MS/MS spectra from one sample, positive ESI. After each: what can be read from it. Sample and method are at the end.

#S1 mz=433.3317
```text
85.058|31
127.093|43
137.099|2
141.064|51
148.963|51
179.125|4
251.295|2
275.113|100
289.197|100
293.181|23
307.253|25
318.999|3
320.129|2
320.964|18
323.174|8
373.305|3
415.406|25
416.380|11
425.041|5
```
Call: Tentative composition C27H45O4+. A better scan would help confirm this. Much of the strong signal is not assigned to this ion. Retention 2745 s.

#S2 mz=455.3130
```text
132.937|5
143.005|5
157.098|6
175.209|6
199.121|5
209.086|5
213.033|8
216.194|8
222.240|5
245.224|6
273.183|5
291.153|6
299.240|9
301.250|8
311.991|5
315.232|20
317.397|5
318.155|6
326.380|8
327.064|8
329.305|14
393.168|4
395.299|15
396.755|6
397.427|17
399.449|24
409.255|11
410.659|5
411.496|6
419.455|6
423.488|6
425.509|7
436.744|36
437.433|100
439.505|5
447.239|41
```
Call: Tentative composition C27H44NaO4+. Another ion of the same compound would help confirm this. Retention 2673 s.

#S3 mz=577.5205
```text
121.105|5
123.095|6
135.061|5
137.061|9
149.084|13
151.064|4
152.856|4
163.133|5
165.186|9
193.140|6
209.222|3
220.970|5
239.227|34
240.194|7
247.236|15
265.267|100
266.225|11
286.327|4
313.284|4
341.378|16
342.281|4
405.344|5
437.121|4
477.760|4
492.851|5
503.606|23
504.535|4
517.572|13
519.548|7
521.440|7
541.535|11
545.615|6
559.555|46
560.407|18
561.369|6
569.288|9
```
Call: The ion is C37H69O4+. A better scan would help confirm this. Much of the strong signal is not assigned to this ion. Retention 2739 s.

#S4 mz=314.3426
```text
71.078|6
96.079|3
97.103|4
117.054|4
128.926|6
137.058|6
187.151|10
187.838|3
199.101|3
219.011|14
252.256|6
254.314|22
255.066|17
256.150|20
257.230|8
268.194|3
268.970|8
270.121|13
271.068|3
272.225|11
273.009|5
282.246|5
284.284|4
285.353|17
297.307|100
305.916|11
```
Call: Tentative composition C20H44NO+. A better scan would help confirm this. Much of the strong signal is not assigned to this ion. Retention 2712 s.

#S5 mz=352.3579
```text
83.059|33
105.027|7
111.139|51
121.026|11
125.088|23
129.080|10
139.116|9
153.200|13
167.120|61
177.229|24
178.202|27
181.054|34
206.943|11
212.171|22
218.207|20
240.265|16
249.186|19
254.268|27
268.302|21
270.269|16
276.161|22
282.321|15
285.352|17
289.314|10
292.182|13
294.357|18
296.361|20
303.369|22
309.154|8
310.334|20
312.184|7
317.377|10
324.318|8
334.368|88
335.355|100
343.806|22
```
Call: Tentative composition C23H46NO+. Much of the strong signal is not assigned to this ion. Retention 2762 s.

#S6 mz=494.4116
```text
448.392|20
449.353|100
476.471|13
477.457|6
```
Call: Neutral losses: C2H7N to 449.353. Tentative composition C32H52N3O+. Retention 2683 s.

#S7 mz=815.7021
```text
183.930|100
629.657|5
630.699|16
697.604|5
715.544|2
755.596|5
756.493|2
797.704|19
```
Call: Tentative composition C47H96N2O6P+. Much of the strong signal is not assigned to this ion. Retention 2767 s.

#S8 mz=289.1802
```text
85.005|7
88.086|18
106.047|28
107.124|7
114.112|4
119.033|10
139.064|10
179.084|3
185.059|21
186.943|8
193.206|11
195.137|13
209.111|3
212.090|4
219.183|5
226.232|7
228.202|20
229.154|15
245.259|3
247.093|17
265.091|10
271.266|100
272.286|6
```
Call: Tentative composition C18H25O3+. Another ion of the same compound would help confirm this. Much of the strong signal is not assigned to this ion. Retention 2735 s.

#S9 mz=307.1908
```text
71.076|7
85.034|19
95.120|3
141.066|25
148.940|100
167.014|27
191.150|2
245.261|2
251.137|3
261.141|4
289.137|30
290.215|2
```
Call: The ion is C18H27O4+. A better scan would help confirm this. Much of the strong signal is not assigned to this ion. Retention 2791 s.

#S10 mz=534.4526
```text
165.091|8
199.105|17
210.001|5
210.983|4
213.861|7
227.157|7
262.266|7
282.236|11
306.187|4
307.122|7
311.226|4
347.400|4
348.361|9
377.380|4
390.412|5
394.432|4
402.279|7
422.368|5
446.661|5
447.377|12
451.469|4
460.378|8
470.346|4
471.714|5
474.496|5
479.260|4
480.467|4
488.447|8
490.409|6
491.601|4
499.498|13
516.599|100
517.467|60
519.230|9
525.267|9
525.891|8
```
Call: Fragments: 460.378 C29H50NO3+, 165.091 C10H13O2+. Tentative composition C33H60NO4+. Much of the strong signal is not assigned to this ion. Retention 2677 s.

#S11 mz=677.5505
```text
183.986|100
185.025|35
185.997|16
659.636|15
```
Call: Likely inorganic or metal-containing ion. Retention 2733 s.

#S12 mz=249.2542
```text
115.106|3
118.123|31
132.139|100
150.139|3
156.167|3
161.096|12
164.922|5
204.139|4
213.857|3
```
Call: By mass alone: 132.139 C7H18NO+, 118.123 C6H16NO+. Formula: undetermined. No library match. Retention 2722 s.

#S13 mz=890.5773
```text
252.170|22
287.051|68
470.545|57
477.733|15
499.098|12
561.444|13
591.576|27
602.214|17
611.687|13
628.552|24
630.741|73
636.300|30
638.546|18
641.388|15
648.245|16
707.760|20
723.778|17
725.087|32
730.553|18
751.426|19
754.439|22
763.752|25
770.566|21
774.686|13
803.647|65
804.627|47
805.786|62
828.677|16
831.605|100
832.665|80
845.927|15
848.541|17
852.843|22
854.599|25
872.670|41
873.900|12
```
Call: Tentative composition C46H85NO13P+. Another ion of the same compound would help confirm this. Much of the strong signal is not assigned to this ion. Retention 2806 s.

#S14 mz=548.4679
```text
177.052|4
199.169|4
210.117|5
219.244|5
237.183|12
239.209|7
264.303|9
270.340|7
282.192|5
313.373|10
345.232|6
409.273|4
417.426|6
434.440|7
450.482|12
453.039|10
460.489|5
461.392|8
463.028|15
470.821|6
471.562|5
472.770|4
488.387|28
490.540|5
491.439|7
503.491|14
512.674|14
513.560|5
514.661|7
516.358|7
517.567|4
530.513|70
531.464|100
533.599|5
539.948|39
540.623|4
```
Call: Tentative composition C34H62NO4+. Retention 2682 s.

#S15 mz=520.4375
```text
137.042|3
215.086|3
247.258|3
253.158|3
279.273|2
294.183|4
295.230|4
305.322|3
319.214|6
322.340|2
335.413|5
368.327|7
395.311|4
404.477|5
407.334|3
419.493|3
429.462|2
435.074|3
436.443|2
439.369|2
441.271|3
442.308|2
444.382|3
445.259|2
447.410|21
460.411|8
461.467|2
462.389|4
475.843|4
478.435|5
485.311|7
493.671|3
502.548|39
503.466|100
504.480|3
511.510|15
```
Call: Tentative composition C32H58NO4+. A better scan would help confirm this. Much of the strong signal is not assigned to this ion. Retention 2665 s.

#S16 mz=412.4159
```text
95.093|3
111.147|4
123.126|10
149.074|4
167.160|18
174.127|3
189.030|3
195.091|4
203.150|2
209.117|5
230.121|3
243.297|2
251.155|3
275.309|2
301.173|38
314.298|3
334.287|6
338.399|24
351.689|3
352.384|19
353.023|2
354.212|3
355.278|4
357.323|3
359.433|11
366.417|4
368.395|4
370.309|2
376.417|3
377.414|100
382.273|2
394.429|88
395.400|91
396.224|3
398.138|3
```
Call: Tentative composition C26H54NO2+. Much of the strong signal is not assigned to this ion. Retention 2816 s.

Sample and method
Sample origin: Homo sapiens
Acquired on: LTQ Orbitrap Velos
This injection: treatment: mock infection (no virus); time: 12 h; method: lipidomics LC-MS/MS, positive mode, HSS T3, LTQ Orbitrap Velos; material: primary lung fibroblasts
Data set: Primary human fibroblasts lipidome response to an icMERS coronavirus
